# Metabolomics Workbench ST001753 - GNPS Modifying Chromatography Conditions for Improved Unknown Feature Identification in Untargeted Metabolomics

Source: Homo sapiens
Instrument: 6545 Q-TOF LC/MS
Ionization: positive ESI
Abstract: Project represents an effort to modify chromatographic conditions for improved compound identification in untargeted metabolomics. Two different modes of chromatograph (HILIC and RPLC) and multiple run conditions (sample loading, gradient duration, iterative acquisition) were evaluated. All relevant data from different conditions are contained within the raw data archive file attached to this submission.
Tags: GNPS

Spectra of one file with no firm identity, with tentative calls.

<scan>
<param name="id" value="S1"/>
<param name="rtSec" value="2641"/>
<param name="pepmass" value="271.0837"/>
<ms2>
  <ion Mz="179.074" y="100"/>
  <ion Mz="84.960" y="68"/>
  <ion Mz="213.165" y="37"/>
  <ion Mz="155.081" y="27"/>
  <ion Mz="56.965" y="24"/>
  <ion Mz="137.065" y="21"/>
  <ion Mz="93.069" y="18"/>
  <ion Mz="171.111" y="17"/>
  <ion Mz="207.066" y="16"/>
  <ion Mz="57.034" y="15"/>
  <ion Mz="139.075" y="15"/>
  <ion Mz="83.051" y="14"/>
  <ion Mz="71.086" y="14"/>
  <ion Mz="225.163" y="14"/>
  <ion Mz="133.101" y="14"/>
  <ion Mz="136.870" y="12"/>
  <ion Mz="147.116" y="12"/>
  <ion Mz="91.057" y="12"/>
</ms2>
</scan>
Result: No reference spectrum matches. Formula: undetermined. By mass alone: 133.101 C10H13+, 71.086 C5H11+, 57.034 C3H5O+.

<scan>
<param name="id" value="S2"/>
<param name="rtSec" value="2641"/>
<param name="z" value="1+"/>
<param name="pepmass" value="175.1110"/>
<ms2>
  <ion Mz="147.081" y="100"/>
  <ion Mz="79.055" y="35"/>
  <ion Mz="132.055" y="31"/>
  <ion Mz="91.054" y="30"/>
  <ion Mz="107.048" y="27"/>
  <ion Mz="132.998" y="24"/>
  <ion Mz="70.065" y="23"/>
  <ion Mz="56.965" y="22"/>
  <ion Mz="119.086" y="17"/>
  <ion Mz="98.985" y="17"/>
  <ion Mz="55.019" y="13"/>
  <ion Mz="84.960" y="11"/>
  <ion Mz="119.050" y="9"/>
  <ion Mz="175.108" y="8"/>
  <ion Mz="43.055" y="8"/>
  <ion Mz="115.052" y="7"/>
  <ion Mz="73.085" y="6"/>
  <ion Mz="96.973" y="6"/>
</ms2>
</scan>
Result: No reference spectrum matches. Formula: undetermined. Precursor loses C5H8 to 107.048. By mass alone: 119.086 C9H11+, 91.054 C7H7+, 79.055 C6H7+, 43.055 C3H7+.

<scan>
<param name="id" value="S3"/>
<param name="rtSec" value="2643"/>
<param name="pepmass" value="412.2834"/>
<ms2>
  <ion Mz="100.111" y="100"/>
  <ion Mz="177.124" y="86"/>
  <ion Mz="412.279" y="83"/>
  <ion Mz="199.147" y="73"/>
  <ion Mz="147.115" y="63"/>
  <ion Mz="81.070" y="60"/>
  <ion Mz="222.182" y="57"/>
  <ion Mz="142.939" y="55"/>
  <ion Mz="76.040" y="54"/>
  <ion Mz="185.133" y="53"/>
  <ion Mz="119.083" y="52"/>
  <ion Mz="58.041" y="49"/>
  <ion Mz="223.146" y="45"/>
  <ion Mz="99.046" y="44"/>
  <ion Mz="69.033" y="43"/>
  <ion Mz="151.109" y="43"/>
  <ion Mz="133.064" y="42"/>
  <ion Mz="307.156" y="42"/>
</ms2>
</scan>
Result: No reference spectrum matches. Formula: undetermined. By mass alone: 100.111 C6H14N+, 81.070 C6H9+, 76.040 C2H6NO2+.

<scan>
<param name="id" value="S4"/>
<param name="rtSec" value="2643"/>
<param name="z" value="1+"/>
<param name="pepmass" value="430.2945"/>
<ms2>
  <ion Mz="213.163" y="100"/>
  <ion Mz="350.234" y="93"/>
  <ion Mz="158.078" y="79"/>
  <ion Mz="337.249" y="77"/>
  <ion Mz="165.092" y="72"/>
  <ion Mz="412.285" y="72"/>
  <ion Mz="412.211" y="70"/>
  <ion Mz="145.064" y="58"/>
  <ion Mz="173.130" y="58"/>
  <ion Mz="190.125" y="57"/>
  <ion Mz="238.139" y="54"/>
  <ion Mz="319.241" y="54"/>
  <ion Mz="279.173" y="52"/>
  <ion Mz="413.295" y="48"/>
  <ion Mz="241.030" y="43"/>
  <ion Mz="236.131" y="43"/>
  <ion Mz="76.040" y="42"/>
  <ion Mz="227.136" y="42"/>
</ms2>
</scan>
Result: Tentative composition C26H40NO4+.

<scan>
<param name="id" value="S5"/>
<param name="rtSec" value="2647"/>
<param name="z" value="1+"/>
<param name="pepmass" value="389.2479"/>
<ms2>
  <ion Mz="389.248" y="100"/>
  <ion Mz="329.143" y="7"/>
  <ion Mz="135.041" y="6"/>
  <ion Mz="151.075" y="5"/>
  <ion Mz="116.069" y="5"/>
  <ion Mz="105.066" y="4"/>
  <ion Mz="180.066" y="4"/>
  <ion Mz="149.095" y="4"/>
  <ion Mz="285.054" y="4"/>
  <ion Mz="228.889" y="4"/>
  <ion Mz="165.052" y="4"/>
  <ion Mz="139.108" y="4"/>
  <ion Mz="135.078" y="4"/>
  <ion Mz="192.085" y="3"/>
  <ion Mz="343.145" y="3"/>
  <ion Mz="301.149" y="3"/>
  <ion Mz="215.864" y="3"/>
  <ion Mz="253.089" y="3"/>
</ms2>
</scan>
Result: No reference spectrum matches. Formula: undetermined. By mass alone: 116.069 C5H10NO2+.

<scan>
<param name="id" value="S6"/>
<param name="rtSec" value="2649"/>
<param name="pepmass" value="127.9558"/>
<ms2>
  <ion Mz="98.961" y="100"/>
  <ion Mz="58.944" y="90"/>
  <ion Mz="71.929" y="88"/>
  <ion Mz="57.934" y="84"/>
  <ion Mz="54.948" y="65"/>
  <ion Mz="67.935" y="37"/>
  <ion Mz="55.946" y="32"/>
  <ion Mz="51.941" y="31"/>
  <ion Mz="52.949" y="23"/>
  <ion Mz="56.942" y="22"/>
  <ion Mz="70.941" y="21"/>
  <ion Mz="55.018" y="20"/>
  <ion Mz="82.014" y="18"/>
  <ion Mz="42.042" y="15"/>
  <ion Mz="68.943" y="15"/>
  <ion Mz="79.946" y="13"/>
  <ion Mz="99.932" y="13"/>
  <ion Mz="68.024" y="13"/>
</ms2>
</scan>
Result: Likely inorganic or metal-containing ion.

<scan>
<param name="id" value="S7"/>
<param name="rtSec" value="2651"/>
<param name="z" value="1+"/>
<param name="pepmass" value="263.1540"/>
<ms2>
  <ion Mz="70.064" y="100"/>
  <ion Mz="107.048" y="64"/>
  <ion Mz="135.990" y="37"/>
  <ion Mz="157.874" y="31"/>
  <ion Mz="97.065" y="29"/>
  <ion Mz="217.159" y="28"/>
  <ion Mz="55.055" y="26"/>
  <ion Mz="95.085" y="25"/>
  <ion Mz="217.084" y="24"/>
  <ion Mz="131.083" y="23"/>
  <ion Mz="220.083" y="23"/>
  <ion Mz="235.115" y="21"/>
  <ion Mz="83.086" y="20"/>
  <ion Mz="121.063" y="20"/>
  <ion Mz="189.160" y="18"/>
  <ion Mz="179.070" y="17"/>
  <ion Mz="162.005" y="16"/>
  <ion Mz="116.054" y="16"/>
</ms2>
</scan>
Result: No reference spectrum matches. Formula: undetermined. By mass alone: 95.085 C7H11+, 83.086 C6H11+, 70.064 C4H8N+, 55.055 C4H7+.

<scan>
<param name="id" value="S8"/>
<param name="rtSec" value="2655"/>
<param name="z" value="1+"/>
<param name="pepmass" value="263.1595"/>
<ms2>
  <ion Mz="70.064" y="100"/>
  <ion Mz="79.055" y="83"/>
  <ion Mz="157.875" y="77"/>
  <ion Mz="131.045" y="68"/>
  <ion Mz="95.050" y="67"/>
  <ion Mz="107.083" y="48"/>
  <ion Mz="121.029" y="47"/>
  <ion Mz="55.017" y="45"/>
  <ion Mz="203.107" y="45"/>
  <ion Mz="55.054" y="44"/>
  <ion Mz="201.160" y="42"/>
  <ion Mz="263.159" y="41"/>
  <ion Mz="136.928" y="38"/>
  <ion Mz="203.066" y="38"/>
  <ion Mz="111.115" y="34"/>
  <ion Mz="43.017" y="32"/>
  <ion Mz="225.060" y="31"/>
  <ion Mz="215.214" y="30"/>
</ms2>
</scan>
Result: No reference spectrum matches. Formula: undetermined. By mass alone: 79.055 C6H7+, 55.054 C4H7+, 55.017 C3H3O+, 43.017 C2H3O+.

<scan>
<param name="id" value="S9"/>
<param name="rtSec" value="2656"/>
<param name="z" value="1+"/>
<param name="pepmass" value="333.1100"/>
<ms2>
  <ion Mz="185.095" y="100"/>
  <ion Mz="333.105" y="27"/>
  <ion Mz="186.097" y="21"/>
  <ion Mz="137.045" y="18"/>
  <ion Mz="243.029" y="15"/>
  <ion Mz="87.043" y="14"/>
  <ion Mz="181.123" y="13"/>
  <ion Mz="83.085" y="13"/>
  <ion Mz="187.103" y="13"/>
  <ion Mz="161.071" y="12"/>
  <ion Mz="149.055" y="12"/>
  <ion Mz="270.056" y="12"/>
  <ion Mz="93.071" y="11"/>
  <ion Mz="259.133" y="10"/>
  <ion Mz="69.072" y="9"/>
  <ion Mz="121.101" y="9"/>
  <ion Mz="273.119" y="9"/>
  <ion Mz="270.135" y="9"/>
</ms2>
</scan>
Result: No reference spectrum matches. Formula: undetermined. By mass alone: 121.101 C9H13+, 93.071 C7H9+, 87.043 C4H7O2+, 83.085 C6H11+.

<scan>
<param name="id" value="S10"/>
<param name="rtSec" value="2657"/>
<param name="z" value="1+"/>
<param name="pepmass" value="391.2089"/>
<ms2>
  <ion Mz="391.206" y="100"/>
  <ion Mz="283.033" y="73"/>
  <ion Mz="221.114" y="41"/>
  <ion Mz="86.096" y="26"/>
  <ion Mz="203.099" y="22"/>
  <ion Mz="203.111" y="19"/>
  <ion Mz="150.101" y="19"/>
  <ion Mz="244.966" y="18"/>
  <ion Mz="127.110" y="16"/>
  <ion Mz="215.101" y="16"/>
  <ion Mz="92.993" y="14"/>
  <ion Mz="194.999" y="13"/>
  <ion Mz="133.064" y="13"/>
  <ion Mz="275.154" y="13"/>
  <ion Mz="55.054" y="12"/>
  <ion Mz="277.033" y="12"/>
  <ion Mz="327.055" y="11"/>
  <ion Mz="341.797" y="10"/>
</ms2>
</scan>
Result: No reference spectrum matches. Formula: undetermined. By mass alone: 86.096 C5H12N+, 55.054 C4H7+.

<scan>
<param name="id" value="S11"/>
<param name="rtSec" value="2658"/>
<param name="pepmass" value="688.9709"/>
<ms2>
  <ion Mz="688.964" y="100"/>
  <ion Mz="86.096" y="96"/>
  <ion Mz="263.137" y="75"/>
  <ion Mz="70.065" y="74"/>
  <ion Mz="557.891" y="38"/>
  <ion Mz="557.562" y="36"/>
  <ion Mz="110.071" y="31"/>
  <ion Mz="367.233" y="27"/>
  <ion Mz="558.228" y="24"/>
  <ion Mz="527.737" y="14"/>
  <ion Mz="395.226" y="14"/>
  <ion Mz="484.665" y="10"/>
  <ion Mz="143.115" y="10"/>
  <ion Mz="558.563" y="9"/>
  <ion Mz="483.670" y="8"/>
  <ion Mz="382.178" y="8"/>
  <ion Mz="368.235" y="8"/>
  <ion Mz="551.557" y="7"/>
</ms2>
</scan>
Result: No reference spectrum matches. Formula: undetermined. By mass alone: 86.096 C5H12N+, 70.065 C4H8N+.

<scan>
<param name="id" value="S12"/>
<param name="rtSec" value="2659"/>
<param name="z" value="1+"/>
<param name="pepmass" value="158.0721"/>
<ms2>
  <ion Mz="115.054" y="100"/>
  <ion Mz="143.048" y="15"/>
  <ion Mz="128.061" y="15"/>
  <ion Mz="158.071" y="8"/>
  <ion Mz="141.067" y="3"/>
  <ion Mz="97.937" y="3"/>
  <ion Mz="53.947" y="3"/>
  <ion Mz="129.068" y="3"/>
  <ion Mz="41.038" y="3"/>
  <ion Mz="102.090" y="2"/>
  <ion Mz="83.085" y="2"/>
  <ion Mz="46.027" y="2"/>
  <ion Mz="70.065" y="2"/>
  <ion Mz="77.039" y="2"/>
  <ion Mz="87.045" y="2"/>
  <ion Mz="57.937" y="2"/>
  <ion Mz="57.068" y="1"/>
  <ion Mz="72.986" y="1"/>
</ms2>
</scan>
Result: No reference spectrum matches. Candidate ion formulas, none certain: C9H8N3+ 0.10. Precursor loses CH2O to 128.061. By mass alone: 115.054 C9H7+.

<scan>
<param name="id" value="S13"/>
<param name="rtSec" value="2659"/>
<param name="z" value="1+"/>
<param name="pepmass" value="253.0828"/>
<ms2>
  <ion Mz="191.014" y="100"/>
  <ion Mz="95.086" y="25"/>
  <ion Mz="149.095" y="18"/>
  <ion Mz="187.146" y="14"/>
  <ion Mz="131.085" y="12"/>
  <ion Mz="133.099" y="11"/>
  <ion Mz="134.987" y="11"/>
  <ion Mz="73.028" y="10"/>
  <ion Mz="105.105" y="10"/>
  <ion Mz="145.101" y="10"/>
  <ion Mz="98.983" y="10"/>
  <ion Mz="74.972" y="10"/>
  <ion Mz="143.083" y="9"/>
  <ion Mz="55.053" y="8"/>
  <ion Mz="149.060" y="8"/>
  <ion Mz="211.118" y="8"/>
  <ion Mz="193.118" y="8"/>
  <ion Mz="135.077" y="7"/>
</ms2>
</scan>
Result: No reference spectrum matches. Formula: undetermined. By mass alone: 145.101 C11H13+, 131.085 C10H11+, 95.086 C7H11+, 73.028 C3H5O2+, 55.053 C4H7+.

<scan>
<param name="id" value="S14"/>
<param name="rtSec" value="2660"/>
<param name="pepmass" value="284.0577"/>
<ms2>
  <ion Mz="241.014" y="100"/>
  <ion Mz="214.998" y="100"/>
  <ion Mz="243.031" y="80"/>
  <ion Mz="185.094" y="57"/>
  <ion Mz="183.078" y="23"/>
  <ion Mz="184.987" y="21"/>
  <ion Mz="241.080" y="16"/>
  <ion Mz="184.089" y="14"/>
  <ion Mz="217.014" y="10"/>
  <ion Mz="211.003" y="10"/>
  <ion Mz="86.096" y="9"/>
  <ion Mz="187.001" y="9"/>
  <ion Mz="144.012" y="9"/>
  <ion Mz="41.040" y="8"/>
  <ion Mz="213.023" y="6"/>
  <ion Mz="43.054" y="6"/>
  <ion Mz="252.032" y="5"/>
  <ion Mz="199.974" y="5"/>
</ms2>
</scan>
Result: Probably not a sample metabolite as such: calcium adduct ion, CaC11H16O6+.

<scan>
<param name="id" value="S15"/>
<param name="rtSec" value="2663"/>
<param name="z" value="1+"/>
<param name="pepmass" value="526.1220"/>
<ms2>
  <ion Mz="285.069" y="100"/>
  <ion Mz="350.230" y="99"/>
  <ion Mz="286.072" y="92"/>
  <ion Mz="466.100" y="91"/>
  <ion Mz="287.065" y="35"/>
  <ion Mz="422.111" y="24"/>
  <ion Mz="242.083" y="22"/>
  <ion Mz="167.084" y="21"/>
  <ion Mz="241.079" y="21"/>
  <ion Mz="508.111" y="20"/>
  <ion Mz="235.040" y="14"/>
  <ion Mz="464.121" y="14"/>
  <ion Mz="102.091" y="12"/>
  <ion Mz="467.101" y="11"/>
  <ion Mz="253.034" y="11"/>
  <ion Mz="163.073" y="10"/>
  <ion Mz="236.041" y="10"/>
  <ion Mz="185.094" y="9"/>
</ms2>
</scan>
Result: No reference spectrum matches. Formula: undetermined. Precursor loses H2O to 508.111, C2H4O2 to 466.100.

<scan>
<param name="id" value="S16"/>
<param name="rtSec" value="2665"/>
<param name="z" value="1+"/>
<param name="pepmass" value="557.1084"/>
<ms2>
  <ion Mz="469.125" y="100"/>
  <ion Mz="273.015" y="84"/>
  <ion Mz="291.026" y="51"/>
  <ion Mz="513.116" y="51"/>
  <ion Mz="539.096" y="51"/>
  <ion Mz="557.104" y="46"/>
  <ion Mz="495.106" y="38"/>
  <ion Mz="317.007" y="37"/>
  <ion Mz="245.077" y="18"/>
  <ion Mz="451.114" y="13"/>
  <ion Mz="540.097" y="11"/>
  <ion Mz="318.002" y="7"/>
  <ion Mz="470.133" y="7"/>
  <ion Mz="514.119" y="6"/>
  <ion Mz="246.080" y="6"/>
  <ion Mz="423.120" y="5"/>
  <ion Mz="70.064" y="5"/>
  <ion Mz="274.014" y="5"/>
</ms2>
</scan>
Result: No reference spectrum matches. Formula: undetermined. Precursor loses H2O to 539.096, CO2 to 513.116.

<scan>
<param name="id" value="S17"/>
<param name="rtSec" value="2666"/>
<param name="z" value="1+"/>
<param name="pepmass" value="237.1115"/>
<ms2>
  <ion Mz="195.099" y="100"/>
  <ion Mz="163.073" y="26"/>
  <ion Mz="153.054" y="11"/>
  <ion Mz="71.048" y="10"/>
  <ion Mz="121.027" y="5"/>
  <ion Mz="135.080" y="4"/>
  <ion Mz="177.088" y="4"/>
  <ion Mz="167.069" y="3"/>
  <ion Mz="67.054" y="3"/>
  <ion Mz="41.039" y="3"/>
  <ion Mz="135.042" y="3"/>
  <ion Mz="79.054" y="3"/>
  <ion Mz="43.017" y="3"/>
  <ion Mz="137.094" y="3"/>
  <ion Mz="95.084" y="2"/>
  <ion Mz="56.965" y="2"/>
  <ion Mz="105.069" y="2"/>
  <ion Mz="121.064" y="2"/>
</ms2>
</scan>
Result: Ion C13H17O4+, likely [M+H]+ of C13H16O4; structure open. Much of the strong signal is not assigned to this ion.

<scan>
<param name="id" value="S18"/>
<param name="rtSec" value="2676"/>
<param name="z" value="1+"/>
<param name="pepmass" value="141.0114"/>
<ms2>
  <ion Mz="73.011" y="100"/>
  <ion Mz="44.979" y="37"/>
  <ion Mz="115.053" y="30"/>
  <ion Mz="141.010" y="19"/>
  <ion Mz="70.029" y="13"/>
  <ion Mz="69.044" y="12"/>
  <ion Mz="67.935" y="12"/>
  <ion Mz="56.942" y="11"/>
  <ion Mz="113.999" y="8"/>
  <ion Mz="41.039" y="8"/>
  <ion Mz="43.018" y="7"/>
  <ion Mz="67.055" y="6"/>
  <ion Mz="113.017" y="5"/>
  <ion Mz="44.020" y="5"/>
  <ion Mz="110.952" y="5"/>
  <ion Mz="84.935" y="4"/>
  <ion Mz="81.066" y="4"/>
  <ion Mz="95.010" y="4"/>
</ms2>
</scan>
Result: Tentative composition C5H5N2OS+.
Annotated peaks: 41.039: C3H5+; 43.018: C2H3O+; 44.979: CHS+; 69.044: C3H5N2+; 70.029: C3H4NO+; 73.011: C3H5S+; 113.017: C4H5N2S+; 141.010: C5H5N2OS+ precursor

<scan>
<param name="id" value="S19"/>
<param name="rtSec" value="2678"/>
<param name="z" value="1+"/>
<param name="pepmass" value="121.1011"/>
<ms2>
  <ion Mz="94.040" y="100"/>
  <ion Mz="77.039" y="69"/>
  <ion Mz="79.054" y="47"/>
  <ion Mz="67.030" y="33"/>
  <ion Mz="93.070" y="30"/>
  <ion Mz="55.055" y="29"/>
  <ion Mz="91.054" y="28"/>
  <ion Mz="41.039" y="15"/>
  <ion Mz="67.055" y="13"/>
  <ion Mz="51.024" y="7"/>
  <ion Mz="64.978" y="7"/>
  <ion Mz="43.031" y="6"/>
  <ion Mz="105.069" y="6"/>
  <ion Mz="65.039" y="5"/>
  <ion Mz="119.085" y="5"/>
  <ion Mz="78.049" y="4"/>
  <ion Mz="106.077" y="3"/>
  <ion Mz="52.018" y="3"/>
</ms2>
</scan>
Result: Composition C9H13+; not identified further.
Annotated peaks: 41.039: C3H5+; 51.024: C4H3+; 55.055: C4H7+; 65.039: C5H5+; 67.055: C5H7+; 77.039: C6H5+; 79.054: C6H7+; 91.054: C7H7+; 93.070: C7H9+; 105.069: C8H9+

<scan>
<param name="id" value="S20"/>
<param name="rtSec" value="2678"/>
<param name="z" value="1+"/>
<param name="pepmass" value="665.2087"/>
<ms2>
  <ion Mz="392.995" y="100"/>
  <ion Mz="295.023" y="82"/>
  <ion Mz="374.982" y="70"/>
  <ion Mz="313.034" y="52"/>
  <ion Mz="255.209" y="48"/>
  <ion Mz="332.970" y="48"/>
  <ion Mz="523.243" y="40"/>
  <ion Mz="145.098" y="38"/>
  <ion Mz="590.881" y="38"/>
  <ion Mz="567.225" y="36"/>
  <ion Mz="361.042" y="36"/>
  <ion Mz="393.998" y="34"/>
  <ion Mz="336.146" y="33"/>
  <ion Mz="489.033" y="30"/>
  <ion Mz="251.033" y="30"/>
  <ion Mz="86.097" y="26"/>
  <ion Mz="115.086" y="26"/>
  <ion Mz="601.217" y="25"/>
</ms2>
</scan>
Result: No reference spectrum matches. Formula: undetermined. By mass alone: 115.086 C5H11N2O+, 86.097 C5H12N+.

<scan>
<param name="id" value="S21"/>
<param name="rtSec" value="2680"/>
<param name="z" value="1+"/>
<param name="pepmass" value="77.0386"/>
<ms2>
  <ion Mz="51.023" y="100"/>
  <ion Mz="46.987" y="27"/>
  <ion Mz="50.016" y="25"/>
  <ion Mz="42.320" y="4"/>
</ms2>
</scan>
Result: Tentative composition C6H5+.
Annotated peaks: 51.023: C4H3+

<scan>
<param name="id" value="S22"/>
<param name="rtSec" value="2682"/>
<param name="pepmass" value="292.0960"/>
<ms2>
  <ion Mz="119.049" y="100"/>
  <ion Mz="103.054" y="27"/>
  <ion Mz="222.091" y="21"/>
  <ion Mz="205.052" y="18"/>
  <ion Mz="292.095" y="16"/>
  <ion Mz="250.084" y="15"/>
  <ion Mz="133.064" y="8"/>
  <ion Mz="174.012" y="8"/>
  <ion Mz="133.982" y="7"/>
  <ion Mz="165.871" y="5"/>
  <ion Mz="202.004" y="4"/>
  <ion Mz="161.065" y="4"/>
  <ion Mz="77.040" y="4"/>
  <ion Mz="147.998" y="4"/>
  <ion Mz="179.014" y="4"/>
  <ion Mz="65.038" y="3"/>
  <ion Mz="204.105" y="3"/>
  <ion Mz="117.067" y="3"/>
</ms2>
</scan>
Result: Tentative composition C18H14NO3+.
Annotated peaks: 103.054: C8H7+; 119.049: C8H7O+; 133.064: C9H9O+; 222.091: C15H12NO+; 250.084: C16H12NO2+; 292.095: C18H14NO3+ precursor

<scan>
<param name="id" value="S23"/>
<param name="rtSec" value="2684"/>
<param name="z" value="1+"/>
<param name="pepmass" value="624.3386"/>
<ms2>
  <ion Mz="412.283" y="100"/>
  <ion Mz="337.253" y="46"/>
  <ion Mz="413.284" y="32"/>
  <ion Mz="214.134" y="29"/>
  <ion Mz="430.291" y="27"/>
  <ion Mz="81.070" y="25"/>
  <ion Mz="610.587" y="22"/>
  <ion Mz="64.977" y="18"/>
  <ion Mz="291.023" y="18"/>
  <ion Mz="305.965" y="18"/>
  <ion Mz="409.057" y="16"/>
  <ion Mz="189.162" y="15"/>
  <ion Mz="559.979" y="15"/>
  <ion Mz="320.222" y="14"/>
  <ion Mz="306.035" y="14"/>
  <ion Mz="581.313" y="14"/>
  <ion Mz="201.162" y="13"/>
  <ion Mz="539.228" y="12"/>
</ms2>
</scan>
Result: Tentative composition C32H50NO11+.
Annotated peaks: 81.070: C6H9+; 189.162: C14H21+; 201.162: C15H21+; 320.222: C19H30NO3+; 337.253: C24H33O+; 412.283: C26H38NO3+

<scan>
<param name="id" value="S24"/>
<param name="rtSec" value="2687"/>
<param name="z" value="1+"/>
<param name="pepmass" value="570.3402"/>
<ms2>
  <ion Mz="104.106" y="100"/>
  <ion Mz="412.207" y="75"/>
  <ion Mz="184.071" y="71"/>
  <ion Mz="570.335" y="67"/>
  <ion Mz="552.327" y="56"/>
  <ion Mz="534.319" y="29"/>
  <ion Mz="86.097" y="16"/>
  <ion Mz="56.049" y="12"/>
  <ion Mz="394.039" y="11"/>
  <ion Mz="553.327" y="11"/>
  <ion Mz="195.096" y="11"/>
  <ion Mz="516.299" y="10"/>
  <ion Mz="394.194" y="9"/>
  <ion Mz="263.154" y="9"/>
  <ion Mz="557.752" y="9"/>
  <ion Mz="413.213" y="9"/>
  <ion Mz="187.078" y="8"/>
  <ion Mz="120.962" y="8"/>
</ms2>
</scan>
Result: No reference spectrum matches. Formula: undetermined. Precursor loses H2O to 552.327, 2 H2O to 534.319. By mass alone: 104.106 C5H14NO+, 86.097 C5H12N+, 56.049 C3H6N+.

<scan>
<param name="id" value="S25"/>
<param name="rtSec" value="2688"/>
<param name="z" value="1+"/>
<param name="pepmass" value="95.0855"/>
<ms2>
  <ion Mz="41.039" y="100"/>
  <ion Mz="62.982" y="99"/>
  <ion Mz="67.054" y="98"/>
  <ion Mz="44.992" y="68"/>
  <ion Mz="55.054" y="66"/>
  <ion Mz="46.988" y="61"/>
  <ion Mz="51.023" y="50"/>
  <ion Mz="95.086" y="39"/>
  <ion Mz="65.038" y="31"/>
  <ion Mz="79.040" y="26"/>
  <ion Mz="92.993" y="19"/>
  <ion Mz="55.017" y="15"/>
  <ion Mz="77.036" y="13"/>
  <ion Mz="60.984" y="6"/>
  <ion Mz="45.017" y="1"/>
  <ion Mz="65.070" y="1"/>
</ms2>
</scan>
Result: Tentative composition C7H11+. May be an in-source fragment.
Annotated peaks: 41.039: C3H5+; 51.023: C4H3+; 55.054: C4H7+; 65.038: C5H5+; 67.054: C5H7+; 95.086: C7H11+ precursor
